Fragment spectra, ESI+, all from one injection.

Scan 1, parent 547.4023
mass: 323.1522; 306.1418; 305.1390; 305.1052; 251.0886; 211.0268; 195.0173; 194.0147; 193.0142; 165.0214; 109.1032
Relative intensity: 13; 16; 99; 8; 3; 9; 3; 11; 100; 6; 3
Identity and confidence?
Fragment formulas: 305.1390 C17H21O5+, 193.0142 C9H5O5+. C33H55O6+; most likely C33H54O6 as [M+H]+. No structure assigned. Likely class: Benzene and substituted derivatives. RT = 10.3 min.
Ranked candidates for C33H54O6 [M+H]+: Tris(2-ethylhexyl)trimellitate, CCCCC(CC)COC(=O)c1ccc(C(=O)OCC(CC)CCCC)c(C(=O)OCC(CC)CCCC)c1 (0.27); trioctyl benzene-1,2,4-tricarboxylate, CCCCCCCCOC(=O)c1ccc(C(=O)OCCCCCCCC)c(C(=O)OCCCCCCCC)c1 (0.19); tris(6-methylheptyl) benzene-1,2,4-tricarboxylate, CC(C)CCCCCOC(=O)c1ccc(C(=O)OCCCCCC(C)C)c(C(=O)OCCCCCC(C)C)c1 (0.05); trioctan-2-yl benzene-1,2,4-tricarboxylate, CCCCCCC(C)OC(=O)c1ccc(C(=O)OC(C)CCCCCC)c(C(=O)OC(C)CCCCCC)c1 (0.04); none of these (0.45)

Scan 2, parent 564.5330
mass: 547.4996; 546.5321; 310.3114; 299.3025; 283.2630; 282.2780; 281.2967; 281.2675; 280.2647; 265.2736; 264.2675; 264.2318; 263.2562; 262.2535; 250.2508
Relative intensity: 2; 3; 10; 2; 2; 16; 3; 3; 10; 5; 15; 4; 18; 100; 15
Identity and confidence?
A weak lead: Cer 36:2;O2, C36H69NO3, [M+H]+. RT = 10.5 min

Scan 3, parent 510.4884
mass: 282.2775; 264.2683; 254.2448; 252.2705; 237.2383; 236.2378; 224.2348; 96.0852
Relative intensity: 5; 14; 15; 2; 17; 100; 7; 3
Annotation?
Peaks explained: 264.2683 C18H34N+, 236.2378 C16H30N+. Likely the lipid Cer 32:1;O2 (C32H63NO3, [M+H]+). RT = 10.0 min

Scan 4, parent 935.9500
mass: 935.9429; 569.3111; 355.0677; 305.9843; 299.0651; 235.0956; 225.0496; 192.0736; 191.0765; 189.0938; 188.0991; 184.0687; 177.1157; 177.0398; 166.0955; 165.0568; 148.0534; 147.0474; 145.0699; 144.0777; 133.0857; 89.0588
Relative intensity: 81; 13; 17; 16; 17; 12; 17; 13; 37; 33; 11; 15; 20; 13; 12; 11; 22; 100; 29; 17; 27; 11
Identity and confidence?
Small ions: 89.0588 C4H9O2+. RT = 9.8 min

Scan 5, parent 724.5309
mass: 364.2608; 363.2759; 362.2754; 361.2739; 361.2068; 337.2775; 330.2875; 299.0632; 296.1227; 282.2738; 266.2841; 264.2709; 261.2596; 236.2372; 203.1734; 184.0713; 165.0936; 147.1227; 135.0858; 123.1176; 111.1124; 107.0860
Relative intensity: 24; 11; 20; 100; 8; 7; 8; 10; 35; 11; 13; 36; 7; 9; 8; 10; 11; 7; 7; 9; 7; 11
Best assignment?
Assigned ions: 361.2739 C23H37O3+, 264.2709 C18H34N+. Tentative composition C41H75NO7P+. Likely class: Glycerophospholipids. RT = 10.2 min

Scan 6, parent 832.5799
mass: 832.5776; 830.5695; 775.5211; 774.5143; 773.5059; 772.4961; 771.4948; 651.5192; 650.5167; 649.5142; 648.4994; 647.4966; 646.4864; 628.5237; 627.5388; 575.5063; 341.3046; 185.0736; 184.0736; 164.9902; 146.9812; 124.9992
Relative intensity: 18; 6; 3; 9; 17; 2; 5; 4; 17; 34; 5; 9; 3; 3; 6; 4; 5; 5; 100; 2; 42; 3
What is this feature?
Neutral losses: C3H9N to 773.5059. Fragments: 773.5059 C43H75NaO8P+, 575.5063 C37H67O4+, 341.3046 C21H41O3+, 146.9812 C2H5NaO4P+. Tentative composition C46H84NNaO8P+. Likely class: Glycerophospholipids. RT = 12.2 min

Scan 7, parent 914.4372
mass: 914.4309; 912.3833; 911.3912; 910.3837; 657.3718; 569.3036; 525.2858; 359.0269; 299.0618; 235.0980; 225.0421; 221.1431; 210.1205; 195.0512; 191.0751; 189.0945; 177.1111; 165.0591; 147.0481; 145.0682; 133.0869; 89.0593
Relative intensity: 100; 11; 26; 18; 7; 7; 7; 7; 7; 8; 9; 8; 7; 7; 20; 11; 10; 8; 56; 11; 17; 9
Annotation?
Small ions: 133.0869 C6H13O3+, 89.0593 C4H9O2+. Often a marker: 133.0869 (polyethylene glycol unit), 89.0593 (polyethylene glycol unit); isomers are possible. RT = 9.8 min

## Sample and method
Organism: Homo sapiens
MS platform: maXis
Study design: Plasma from patients with Staphylococcus aureus infection was profiled by untargeted LC-MS/MS to find infection biomarkers.
Material: plasma
Study: S aureus infection biomarkers
Tags: GNPS, Metabolomics, plasma, human
